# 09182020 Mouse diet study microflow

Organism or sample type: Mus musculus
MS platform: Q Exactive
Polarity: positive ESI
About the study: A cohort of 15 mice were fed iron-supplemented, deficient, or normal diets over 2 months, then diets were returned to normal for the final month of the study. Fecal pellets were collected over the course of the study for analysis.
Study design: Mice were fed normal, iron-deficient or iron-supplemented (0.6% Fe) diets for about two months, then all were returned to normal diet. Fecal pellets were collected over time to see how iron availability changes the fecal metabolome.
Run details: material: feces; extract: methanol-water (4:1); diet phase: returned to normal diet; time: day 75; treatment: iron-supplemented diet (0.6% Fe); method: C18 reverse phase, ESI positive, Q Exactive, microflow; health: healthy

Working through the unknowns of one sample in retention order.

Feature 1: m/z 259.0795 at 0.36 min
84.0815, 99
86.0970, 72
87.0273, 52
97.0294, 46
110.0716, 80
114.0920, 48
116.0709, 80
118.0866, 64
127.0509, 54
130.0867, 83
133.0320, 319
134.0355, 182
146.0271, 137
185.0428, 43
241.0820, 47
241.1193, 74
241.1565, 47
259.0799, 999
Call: Fragments with one fitting formula: 127.0509 C5H7N2O2+, 116.0709 C5H10NO2+, 110.0716 C5H8N3+. Commonly read as 110.0716 (histidine immonium), though other structures fit. Formula: undetermined. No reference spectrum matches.

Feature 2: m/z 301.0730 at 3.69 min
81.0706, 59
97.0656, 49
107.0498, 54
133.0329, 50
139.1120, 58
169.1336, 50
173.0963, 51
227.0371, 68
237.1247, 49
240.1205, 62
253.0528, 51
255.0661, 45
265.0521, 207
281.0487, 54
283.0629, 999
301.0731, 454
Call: Mass differences fit H2O to 283.0629, 2 H2O to 265.0521. Fragments with one fitting formula: 139.1120 C9H15O+, 107.0498 C7H7O+, 81.0706 C6H9+. Formula: undetermined. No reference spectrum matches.

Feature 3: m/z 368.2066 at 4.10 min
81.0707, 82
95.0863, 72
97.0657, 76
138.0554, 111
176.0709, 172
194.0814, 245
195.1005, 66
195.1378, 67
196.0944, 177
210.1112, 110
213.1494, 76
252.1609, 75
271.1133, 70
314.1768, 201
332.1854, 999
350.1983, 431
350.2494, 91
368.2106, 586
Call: Mass differences fit 2 H2O to 332.1854, 3 H2O to 314.1768. Fragments with one fitting formula: 138.0554 C7H8NO2+. Formula: undetermined. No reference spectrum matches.

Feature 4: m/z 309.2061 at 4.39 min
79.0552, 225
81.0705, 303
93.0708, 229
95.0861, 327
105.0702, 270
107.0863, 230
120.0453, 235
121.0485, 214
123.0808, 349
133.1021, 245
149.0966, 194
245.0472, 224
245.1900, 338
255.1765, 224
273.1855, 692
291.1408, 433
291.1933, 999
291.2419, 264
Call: Ion formula C18H29O4+; adduct and structure open.
Peak formulas, by exact mass: m/z 79.0552 C6H7+; m/z 81.0705 C6H9+; m/z 93.0708 C7H9+; m/z 95.0861 C7H11+; m/z 105.0702 C8H9+; m/z 107.0863 C8H11+; m/z 123.0808 C8H11O+; m/z 149.0966 C10H13O+; m/z 245.1900 C17H25O+ loss of CH2O2 + H2O; m/z 273.1855 C18H25O2+ loss of 2 H2O

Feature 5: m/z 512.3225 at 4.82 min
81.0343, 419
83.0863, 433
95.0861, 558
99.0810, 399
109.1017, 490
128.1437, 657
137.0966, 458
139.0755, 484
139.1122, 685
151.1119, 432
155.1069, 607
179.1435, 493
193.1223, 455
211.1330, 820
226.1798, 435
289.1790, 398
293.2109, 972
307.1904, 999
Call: Ion formula probably C27H46NO8+. This scan alone may not settle the call.
Peak formulas, by exact mass: m/z 81.0343 C5H5O+; m/z 83.0863 C6H11+; m/z 95.0861 C7H11+; m/z 99.0810 C6H11O+; m/z 109.1017 C8H13+; m/z 128.1437 C8H18N+; m/z 137.0966 C9H13O+; m/z 139.0755 C8H11O2+; m/z 139.1122 C9H15O+; m/z 151.1119 C10H15O+; m/z 155.1069 C9H15O2+; m/z 179.1435 C12H19O+; m/z 193.1223 C12H17O2+; m/z 211.1330 C12H19O3+; m/z 226.1798 C13H24NO2+; m/z 293.2109 C18H29O3+; m/z 307.1904 C18H27O4+

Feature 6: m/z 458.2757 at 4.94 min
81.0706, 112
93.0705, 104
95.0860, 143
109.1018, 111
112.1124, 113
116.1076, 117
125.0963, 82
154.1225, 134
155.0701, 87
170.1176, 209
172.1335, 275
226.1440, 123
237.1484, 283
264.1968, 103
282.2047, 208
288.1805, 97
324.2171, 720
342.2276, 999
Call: Ion formula probably C23H40NO8+.
Peak formulas, by exact mass: m/z 81.0706 C6H9+; m/z 93.0705 C7H9+; m/z 95.0860 C7H11+; m/z 109.1018 C8H13+; m/z 112.1124 C7H14N+; m/z 116.1076 C6H14NO+; m/z 125.0963 C8H13O+; m/z 154.1225 C9H16NO+; m/z 155.0701 C8H11O3+; m/z 170.1176 C9H16NO2+; m/z 172.1335 C9H18NO2+; m/z 226.1440 C12H20NO3+; m/z 237.1484 C14H21O3+; m/z 264.1968 C16H26NO2+; m/z 288.1805 C14H26NO5+; m/z 324.2171 C18H30NO4+; m/z 342.2276 C18H32NO5+

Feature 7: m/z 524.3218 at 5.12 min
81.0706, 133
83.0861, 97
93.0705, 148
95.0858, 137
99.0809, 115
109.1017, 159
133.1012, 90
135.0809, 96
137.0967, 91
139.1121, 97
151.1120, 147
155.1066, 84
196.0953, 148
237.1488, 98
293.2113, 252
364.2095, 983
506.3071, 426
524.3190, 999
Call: Fragments with one fitting formula: 155.1066 C9H15O2+, 151.1120 C10H15O+, 139.1121 C9H15O+, 137.0967 C9H13O+, 135.0809 C9H11O+, 109.1017 C8H13+, 99.0809 C6H11O+, 95.0858 C7H11+, 93.0705 C7H9+, 83.0861 C6H11+, 81.0706 C6H9+. Formula: undetermined. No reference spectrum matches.

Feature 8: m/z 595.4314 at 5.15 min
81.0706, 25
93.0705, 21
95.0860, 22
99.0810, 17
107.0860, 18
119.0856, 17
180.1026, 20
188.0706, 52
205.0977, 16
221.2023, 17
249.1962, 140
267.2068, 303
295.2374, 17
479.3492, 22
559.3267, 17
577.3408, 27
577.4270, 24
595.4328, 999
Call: Tentative formulas, best first: C33H59N2O7+, score 0.59. Under C33H59N2O7+: fragment formulas: 479.3492 C27H47N2O5+, 267.2068 C15H27N2O2+, 249.1962 C15H25N2O+, 221.2023 C14H25N2+, 205.0977 C11H13N2O2+, 188.0706 C11H10NO2+, 180.1026 C10H14NO2+, 119.0856 C9H11+, 107.0860 C8H11+, 99.0810 C6H11O+, 95.0860 C7H11+, 93.0705 C7H9+, 81.0706 C6H9+. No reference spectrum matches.

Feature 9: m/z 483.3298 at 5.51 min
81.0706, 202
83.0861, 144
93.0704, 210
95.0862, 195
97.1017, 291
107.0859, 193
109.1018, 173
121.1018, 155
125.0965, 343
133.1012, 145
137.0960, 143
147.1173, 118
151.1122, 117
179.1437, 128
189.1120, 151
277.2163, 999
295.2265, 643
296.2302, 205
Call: Fragments with one fitting formula: 151.1122 C10H15O+, 147.1173 C11H15+, 137.0960 C9H13O+, 125.0965 C8H13O+, 109.1018 C8H13+, 107.0859 C8H11+, 97.1017 C7H13+, 95.0862 C7H11+, 93.0704 C7H9+, 83.0861 C6H11+, 81.0706 C6H9+. Tentative formulas, best first: C27H47O7+, score 0.17. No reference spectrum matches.

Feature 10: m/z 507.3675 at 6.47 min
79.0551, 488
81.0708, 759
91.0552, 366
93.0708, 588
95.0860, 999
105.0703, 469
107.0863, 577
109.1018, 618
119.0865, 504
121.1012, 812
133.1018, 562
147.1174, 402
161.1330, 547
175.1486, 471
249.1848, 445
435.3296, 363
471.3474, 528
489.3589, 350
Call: Ion C30H51O6+, likely [M+H]+ of C30H50O6; structure open.
Peak formulas, by exact mass: m/z 79.0551 C6H7+; m/z 81.0708 C6H9+; m/z 91.0552 C7H7+; m/z 93.0708 C7H9+; m/z 95.0860 C7H11+; m/z 105.0703 C8H9+; m/z 107.0863 C8H11+; m/z 109.1018 C8H13+; m/z 119.0865 C9H11+; m/z 147.1174 C11H15+; m/z 161.1330 C12H17+; m/z 175.1486 C13H19+; m/z 249.1848 C16H25O2+; m/z 471.3474 C30H47O4+ loss of 2 H2O; m/z 489.3589 C30H49O5+ loss of H2O

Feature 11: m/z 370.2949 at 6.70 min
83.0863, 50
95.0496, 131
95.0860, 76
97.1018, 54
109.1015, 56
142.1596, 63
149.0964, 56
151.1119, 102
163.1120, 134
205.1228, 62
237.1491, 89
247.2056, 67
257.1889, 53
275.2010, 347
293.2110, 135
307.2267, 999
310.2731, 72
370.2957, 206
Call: Ion formula probably C21H40NO4+.
Peak formulas, by exact mass: m/z 83.0863 C6H11+; m/z 95.0496 C6H7O+; m/z 95.0860 C7H11+; m/z 97.1018 C7H13+; m/z 109.1015 C8H13+; m/z 142.1596 C9H20N+; m/z 149.0964 C10H13O+; m/z 151.1119 C10H15O+; m/z 163.1120 C11H15O+; m/z 275.2010 C18H27O2+ loss of C3H13NO2; m/z 293.2110 C18H29O3+ loss of C3H11NO; m/z 307.2267 C19H31O3+ loss of C2H9NO; m/z 370.2957 precursor
